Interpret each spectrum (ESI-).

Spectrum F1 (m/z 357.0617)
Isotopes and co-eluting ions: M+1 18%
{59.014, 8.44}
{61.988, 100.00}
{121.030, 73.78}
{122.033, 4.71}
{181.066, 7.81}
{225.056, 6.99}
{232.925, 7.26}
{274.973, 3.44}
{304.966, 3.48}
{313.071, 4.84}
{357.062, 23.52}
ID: Tentative composition C18H13O8-. Much of the strong signal is not assigned to this ion. Eluted at 0.7 min. Energy setting: 30.

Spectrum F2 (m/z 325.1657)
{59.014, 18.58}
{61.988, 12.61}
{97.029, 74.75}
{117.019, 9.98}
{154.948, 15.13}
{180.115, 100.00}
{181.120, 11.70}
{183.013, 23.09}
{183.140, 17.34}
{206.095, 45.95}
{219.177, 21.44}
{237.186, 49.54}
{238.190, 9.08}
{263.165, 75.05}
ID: Formula candidates: C17H25O6-, score 0.89. If C17H25O6-: peaks explained: 263.165 C16H23O3-, 237.186 C15H25O2-, 183.140 C11H19O2-, 117.019 C4H5O4-, 97.029 C5H5O2-, 59.014 C2H3O2-. The spectrum may be mixed. Eluted at 0.7 min. Energy setting: 30.

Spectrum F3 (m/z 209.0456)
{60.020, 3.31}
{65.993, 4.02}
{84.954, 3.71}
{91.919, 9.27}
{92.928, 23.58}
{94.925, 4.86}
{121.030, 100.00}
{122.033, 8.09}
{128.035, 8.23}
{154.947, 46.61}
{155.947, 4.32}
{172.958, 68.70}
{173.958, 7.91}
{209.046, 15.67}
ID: C10H9O5-; most likely C10H10O5 as [M-H]-. No structure assigned. Much of the strong signal is not assigned to this ion. The spectrum may be mixed. Eluted at 0.8 min. Energy setting: 30.

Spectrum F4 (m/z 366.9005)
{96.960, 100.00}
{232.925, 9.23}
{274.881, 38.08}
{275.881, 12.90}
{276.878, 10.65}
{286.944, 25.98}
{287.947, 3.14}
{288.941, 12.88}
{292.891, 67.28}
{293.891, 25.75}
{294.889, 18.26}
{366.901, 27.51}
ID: Reads as inorganic or metal-containing ion. The spectrum may be mixed. Eluted at 0.8 min. Energy setting: 30.

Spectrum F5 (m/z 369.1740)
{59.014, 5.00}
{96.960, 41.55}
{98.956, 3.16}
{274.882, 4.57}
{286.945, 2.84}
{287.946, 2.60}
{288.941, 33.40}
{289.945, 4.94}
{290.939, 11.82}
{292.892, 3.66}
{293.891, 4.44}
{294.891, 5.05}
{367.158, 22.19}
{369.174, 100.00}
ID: C19H29O5S-; most likely C19H30O5S as [M-H]-. No structure assigned. The spectrum may be mixed. Eluted at 0.8 min. Energy setting: 30.

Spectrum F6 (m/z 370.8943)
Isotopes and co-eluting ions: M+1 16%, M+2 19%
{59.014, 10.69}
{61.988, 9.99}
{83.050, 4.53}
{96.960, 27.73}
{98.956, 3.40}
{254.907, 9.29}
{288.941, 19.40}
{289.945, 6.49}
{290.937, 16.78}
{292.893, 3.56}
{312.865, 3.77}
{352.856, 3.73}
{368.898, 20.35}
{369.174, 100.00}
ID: Losses from the precursor: SO3 to 290.937. Low-mass fragments fit 59.014 C2H3O2-. Eluted at 0.8 min. Energy setting: 30.

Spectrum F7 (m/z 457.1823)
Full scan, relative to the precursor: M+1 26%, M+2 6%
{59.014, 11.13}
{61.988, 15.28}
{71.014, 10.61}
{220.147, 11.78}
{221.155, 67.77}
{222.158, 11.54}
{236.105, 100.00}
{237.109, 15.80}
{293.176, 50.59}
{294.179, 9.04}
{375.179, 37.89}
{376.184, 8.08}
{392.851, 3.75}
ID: Formula candidates: C20H29N2O10-, score 0.33. Low-mass fragments fit 71.014 C3H3O2-, 59.014 C2H3O2-. Eluted at 0.9 min. Energy setting: 30.

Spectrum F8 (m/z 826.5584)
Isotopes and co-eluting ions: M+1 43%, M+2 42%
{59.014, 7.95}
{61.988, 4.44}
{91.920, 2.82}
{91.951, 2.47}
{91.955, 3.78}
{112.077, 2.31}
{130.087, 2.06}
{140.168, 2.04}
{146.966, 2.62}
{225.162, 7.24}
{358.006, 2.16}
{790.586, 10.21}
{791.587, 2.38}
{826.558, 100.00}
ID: Low-mass fragments fit 130.087 C6H12NO2-, 112.077 C6H10NO-, 59.014 C2H3O2-. Eluted at 1.0 min. Energy setting: 30.

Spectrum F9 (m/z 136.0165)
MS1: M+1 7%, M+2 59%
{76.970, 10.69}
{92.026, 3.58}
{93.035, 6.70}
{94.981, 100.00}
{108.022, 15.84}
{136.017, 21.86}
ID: Losses from the precursor: CO to 108.022. Eluted at 1.0 min. Energy setting: 30.

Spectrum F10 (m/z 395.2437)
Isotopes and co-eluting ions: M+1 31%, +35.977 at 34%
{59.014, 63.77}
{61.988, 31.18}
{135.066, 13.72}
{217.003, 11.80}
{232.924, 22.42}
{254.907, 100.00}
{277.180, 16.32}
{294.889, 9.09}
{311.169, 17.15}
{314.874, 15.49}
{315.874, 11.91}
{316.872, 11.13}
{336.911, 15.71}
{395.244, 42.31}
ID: Tentative composition C22H35O6-. Much of the strong signal is not assigned to this ion. Eluted at 1.4 min. Energy setting: 30.

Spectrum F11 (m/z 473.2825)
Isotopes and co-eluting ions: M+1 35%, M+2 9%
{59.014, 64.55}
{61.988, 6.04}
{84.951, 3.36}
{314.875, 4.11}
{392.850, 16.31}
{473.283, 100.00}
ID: Tentative composition C28H42O4P-. This spectrum alone may not be enough to confirm it. Eluted at 1.6 min. Energy setting: 30.

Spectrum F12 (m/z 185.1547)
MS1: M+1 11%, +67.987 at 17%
{57.035, 6.58} [C3H5O- (loss of C8H16O)]
{59.014, 8.87} [C2H3O2- (loss of C9H18)]
{61.988, 8.74}
{82.954, 6.76}
{83.050, 4.98} [C5H7O- (loss of C6H14O)]
{87.009, 23.38}
{97.066, 12.06} [C6H9O- (loss of C5H12O)]
{123.082, 7.57} [C8H11O- (loss of C3H10O)]
{124.991, 5.14}
{125.097, 21.44} [C8H13O- (loss of C3H8O)]
{141.092, 15.81} [C8H13O2- (loss of C3H8)]
{141.129, 6.35} [C9H17O- (loss of C2H4O)]
{167.108, 4.87}
{185.155, 100.00} [precursor]
ID: Composition C11H21O2-; not identified further. Eluted at 1.7 min. Energy setting: 30.

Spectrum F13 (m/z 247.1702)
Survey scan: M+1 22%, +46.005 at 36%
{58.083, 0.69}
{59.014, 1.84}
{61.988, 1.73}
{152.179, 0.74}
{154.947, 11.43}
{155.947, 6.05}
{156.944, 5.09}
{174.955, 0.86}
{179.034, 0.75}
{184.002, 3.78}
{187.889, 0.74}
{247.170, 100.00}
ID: Tentative composition C16H23O2-. Eluted at 2.0 min. Energy setting: 30.

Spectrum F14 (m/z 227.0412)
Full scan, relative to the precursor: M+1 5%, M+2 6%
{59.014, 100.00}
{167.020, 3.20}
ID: Formula candidates: C6H11O9-, score 0.70. If right, neutral C6H12O9, [M-H]-. Low-mass fragments fit 59.014 C2H3O2-. Eluted at 6.8 min. Energy setting: 30.

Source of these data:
Species: Homo sapiens
Instrument: Thermo Q Exactive Orbitrap
Clinical group: healthy control
Material: blood serum
Treatment: ayahuasca
Sample: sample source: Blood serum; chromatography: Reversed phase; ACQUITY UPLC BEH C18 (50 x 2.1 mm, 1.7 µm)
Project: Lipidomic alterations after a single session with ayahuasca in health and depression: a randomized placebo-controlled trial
